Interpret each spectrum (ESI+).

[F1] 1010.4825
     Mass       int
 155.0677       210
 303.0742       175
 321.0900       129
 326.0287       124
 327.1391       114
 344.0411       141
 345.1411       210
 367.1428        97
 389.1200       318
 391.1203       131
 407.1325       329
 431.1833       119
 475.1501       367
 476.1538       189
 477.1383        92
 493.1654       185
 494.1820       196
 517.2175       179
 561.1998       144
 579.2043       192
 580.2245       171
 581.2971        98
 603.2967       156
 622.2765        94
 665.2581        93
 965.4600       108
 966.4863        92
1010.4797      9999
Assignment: Neutral losses: CO2 to 966.4863, CH3NO to 965.4600. Formula: undetermined. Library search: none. RT 1262 s.

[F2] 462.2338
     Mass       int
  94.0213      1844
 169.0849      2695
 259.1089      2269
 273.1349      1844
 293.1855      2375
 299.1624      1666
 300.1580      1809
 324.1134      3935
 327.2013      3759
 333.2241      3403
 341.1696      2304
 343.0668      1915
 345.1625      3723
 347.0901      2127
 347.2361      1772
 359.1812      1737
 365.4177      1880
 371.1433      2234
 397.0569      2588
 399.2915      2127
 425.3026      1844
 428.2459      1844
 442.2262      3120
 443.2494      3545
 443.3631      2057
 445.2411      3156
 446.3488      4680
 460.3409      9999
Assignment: Neutral losses: HF to 442.2262, H2S to 428.2459. Formula: undetermined. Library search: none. RT 1268 s.

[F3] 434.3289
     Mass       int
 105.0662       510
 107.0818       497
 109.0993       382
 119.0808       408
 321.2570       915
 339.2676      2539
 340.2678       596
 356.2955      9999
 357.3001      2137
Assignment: C26H44NO4+; most likely C26H43NO4 as [M+H]+. No structure assigned. RT 1285 s.
Peak formulas, by exact mass: m/z 321.2570 C24H33+; m/z 339.2676 C24H35O+ loss of C2H9NO3; m/z 340.2678 C23H34NO+ loss of C3H10O3; m/z 356.2955 C24H38NO+ loss of C2H6O3

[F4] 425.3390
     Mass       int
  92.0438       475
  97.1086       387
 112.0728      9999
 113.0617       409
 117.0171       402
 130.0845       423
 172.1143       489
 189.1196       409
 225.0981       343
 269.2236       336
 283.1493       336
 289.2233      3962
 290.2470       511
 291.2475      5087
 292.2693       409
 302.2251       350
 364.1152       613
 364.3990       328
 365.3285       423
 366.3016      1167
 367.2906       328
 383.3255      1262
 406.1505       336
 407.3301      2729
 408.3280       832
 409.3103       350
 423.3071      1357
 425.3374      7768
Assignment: Neutral losses: H2O to 407.3301, C2H2O to 383.3255. Formula: undetermined. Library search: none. RT 1364 s.

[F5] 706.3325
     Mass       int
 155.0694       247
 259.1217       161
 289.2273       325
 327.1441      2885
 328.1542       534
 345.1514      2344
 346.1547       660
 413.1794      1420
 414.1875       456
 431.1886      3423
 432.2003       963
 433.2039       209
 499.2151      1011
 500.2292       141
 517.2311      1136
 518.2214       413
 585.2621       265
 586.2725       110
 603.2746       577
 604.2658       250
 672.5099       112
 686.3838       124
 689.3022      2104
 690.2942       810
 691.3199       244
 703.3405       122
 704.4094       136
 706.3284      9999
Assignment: Neutral losses: NH3 to 689.3022. Tentative formulas, best first: C32H52NO16+ (score 0.27, explains 100%). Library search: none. RT 1370 s.

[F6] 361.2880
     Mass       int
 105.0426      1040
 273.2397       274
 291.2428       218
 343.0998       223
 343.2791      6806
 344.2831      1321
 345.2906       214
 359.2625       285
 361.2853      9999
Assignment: Neutral losses: H2O to 343.2791. Tentative formulas, best first: C20H42O3P+ (score 0.30, explains 46%). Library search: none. RT 1402 s.

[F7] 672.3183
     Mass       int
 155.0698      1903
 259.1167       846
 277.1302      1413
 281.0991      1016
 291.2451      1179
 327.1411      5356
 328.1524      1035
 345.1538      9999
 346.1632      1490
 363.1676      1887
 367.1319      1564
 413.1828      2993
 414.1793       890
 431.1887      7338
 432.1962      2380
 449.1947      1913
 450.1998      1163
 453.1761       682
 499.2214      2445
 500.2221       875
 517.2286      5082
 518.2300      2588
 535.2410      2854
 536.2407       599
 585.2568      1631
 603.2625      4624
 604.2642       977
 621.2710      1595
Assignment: Tentative formulas, best first: C32H51NO12P+ (score 0.24, explains 100%); C39H46NO9+ (score 0.13, explains 97%). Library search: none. RT 1424 s.

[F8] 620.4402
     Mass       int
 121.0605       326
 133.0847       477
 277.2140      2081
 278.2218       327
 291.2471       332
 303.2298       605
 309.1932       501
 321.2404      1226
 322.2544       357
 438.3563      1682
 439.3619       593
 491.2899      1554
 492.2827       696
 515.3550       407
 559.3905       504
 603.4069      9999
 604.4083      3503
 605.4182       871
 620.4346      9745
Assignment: Tentative composition C32H62NO10+. RT 1444 s.
Peak formulas, by exact mass: m/z 133.0847 C6H13O3+; m/z 277.2140 C18H29O2+; m/z 303.2298 C20H31O2+; m/z 309.1932 C14H29O7+; m/z 321.2404 C20H33O3+; m/z 438.3563 C26H48NO4+; m/z 491.2899 C24H43O10+; m/z 492.2827 C23H42NO10+; m/z 515.3550 C28H51O8+; m/z 559.3905 C30H55O9+ loss of C2H7NO; m/z 603.4069 C32H59O10+ loss of NH3; m/z 620.4346 precursor

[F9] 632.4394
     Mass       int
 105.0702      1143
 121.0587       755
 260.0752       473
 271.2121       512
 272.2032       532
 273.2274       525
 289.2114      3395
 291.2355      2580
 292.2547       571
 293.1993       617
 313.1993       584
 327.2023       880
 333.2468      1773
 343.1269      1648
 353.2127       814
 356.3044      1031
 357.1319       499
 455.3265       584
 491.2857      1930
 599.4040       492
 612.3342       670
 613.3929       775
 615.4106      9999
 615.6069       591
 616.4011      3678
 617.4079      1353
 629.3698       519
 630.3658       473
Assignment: Neutral losses: NH3 to 615.4106. Formula: undetermined. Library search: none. RT 1448 s.

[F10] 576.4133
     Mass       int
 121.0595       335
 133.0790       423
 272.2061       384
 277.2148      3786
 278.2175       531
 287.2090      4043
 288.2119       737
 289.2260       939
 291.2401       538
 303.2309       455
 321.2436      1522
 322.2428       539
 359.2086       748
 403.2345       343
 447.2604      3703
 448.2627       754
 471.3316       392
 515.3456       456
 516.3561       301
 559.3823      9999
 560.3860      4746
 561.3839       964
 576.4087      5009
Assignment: Tentative composition C30H58NO9+. RT 1450 s.
Peak formulas, by exact mass: m/z 277.2148 C18H29O2+; m/z 303.2309 C20H31O2+; m/z 359.2086 C18H31O7+; m/z 447.2604 C22H39O9+; m/z 559.3823 C30H55O9+ loss of NH3; m/z 576.4087 precursor

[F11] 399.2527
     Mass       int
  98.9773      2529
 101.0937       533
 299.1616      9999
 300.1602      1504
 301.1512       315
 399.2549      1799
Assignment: Tentatively Tri(butoxyethyl)phosphate, CCCCOCCOP(=O)(OCCOCCCC)OCCOCCCC or a related isomer (C18H39O7P, [M+H]+). RT 1456 s.
Peak formulas, by exact mass: m/z 299.1616 C12H28O6P+; m/z 399.2549 precursor
Chance of each structure for C18H39O7P [M+H]+: Tri(butoxyethyl)phosphate, CCCCOCCOP(=O)(OCCOCCCC)OCCOCCCC: 0.43; none of these: 0.57

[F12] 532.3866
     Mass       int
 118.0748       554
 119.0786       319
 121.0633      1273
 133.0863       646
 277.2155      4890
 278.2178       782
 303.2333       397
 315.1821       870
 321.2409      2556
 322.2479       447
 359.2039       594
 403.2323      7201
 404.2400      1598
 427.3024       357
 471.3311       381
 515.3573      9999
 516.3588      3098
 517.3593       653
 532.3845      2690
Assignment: [M+NH4]+ of C28H50O8; best candidate, uncertain: CC(C)(C)CC(C)(C)c1ccc(OCCOCCOCCOCCOCCOCCOCCO)cc1. RT 1459 s.
Peak formulas, by exact mass: m/z 121.0633 C8H9O+; m/z 277.2155 C18H29O2+; m/z 315.1821 C16H27O6+; m/z 359.2039 C18H31O7+; m/z 403.2323 C20H35O8+; m/z 515.3573 C28H51O8+ loss of NH3; m/z 532.3845 precursor
Chance of each structure for C28H50O8 [M+NH4]+: CC(C)(C)CC(C)(C)c1ccc(OCCOCCOCCOCCOCCOCCOCCO)cc1: 0.63; CCCCCC(C)(C)c1ccc(OCCOCCOCCOCCOCCOCCOCCO)cc1: 0.03; none of these: 0.34

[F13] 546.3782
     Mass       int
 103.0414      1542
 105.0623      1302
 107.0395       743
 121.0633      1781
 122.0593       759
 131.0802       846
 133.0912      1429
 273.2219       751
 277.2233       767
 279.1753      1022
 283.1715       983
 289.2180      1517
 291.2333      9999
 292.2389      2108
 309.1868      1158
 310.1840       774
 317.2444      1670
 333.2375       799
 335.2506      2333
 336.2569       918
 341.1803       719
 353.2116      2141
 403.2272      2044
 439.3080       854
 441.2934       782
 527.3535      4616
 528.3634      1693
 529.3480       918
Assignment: Neutral losses: H2O to 528.3634. Fragments with one fitting formula: 131.0802 C5H11N2O2+. Tentative formulas, best first: C31H52N3O3S+ (score 0.09, explains 100%). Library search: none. RT 1471 s.

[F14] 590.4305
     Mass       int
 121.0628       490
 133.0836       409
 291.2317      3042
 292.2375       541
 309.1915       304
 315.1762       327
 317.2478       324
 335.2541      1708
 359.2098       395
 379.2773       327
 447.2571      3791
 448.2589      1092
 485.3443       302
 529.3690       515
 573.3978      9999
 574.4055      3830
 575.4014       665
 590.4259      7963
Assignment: Tentative composition C31H60NO9+. RT 1506 s.
Peak formulas, by exact mass: m/z 291.2317 C19H31O2+; m/z 447.2571 C22H39O9+; m/z 529.3690 C29H53O8+ loss of C2H7NO; m/z 573.3978 C31H57O9+ loss of NH3; m/z 590.4259 precursor
Chance of each structure for C31H56O9 [M+NH4]+: CCCCCCCCCc1ccc(OCCOCCOCCOCCOCCOCCOCCOCCO)cc1: 0.13; CCCCCCC(C)(C)c1ccc(OCCOCCOCCOCCOCCOCCOCCOCCO)cc1: 0.07; none of these: 0.80

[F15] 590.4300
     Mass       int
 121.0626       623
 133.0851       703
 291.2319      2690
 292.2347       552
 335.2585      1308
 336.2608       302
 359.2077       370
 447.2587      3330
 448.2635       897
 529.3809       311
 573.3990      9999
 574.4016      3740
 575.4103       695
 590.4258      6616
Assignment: Tentative composition C31H60NO9+. RT 1509 s.
Peak formulas, by exact mass: m/z 291.2319 C19H31O2+; m/z 447.2587 C22H39O9+; m/z 573.3990 C31H57O9+ loss of NH3; m/z 590.4258 precursor

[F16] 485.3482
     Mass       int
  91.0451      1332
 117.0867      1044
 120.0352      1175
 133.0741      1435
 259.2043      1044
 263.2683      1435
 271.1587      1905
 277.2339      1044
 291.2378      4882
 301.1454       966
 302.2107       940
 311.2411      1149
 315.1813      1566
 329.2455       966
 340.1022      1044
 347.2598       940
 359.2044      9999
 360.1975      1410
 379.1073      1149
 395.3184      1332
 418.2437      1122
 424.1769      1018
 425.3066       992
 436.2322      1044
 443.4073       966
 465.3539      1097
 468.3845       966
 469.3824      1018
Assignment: Tentative composition C27H49O7+. Another ion of the same compound would help confirm this. RT 1521 s.

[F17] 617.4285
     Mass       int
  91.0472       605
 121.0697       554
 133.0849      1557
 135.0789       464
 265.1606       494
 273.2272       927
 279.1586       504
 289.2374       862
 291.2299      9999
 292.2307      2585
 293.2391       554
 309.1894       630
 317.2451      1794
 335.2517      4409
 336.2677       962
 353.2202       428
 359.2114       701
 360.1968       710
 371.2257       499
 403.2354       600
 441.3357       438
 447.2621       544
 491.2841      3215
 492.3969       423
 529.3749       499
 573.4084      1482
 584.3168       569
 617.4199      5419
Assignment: C33H61O10+; most likely C33H60O10 as [M+H]+. No structure assigned. This scan alone may not settle the call. RT 1533 s.
Peak formulas, by exact mass: m/z 133.0849 C6H13O3+; m/z 135.0789 C9H11O+; m/z 265.1606 C19H21O+; m/z 279.1586 C16H23O4+; m/z 289.2374 C16H33O4+; m/z 291.2299 C19H31O2+; m/z 309.1894 C14H29O7+; m/z 317.2451 C21H33O2+; m/z 353.2202 C16H33O8+; m/z 371.2257 C16H35O9+; m/z 403.2354 C20H35O8+; m/z 447.2621 C22H39O9+; m/z 491.2841 C24H43O10+; m/z 529.3749 C29H53O8+ loss of C4H8O2; m/z 617.4199 precursor
Chance of each structure for C33H60O10 [M+H]+: Nonoxynol-9, CCCCCCCCCc1ccc(OCCOCCOCCOCCOCCOCCOCCOCCOCCO)cc1: 0.19; CCC(C)CC(C)(CC)c1ccc(OCCOCCOCCOCCOCCOCCOCCOCCOCCO)cc1: 0.04; CCCCCCCCCc1ccccc1OCCOCCOCCOCCOCCOCCOCCOCCOCCO: 0.04; CCC(C)CCC(CC)c1ccc(OCCOCCOCCOCCOCCOCCOCCOCCOCCO)cc1: 0.03; CCCCCCC(C)(C)c1ccc(OCCOCCOCCOCCOCCOCCOCCOCCOCCO)cc1: 0.03; none of these: 0.67

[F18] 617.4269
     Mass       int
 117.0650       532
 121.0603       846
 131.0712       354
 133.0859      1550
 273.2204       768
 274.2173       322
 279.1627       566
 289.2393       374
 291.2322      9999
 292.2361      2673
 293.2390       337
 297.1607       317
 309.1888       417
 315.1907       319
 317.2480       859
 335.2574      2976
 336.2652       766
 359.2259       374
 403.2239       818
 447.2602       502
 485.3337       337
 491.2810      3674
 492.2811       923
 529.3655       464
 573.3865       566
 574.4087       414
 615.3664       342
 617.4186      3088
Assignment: C33H61O10+; most likely C33H60O10 as [M+H]+. No structure assigned. This scan alone may not settle the call. RT 1534 s.
Peak formulas, by exact mass: m/z 133.0859 C6H13O3+; m/z 273.2204 C19H29O+; m/z 279.1627 C16H23O4+; m/z 291.2322 C19H31O2+; m/z 317.2480 C21H33O2+; m/z 335.2574 C21H35O3+; m/z 447.2602 C22H39O9+; m/z 491.2810 C24H43O10+
Chance of each structure for C33H60O10 [M+H]+: Nonoxynol-9, CCCCCCCCCc1ccc(OCCOCCOCCOCCOCCOCCOCCOCCOCCO)cc1: 0.19; CCC(C)CC(C)(CC)c1ccc(OCCOCCOCCOCCOCCOCCOCCOCCOCCO)cc1: 0.04; CCCCCCCCCc1ccccc1OCCOCCOCCOCCOCCOCCOCCOCCOCCO: 0.04; CCC(C)CCC(CC)c1ccc(OCCOCCOCCOCCOCCOCCOCCOCCOCCO)cc1: 0.03; CCCCCCC(C)(C)c1ccc(OCCOCCOCCOCCOCCOCCOCCOCCOCCO)cc1: 0.03; none of these: 0.67

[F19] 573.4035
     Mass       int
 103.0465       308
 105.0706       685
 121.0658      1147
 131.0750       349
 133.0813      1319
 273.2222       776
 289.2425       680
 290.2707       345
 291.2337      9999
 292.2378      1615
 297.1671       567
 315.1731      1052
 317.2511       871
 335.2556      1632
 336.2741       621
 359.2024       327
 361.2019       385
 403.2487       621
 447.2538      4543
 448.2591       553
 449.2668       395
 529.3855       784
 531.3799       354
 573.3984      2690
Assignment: Tentative composition C31H57O9+. RT 1539 s.
Peak formulas, by exact mass: m/z 105.0706 C8H9+; m/z 121.0658 C8H9O+; m/z 273.2222 C19H29O+; m/z 291.2337 C19H31O2+; m/z 315.1731 C23H23O+; m/z 335.2556 C21H35O3+; m/z 573.3984 precursor
Chance of each structure for C31H56O9 [M+H]+: CCCCCCCCCc1ccc(OCCOCCOCCOCCOCCOCCOCCOCCO)cc1: 0.19; CCCCCCC(C)(C)c1ccc(OCCOCCOCCOCCOCCOCCOCCOCCO)cc1: 0.15; CCCCCC(C)(CC)c1ccc(OCCOCCOCCOCCOCCOCCOCCOCCO)cc1: 0.06; CCCCC(CCCC)c1ccc(OCCOCCOCCOCCOCCOCCOCCOCCO)cc1: 0.05; none of these: 0.55

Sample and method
The study covers: Salinispora, Pseudomonas stutzeri, Pseudomonas plecoglossicida, Bacillus velezensis
Instrument: micrOTOF-Q II
Study design: Marine bacterial isolates were grown in A1 liquid medium and extracted with ethyl acetate for molecular networking. The runs cover different isolates plus a medium control.
Preparation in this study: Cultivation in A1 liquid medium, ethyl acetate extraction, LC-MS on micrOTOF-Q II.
Run details: medium: A1 liquid medium; material: culture extract; extract: ethyl acetate
Title: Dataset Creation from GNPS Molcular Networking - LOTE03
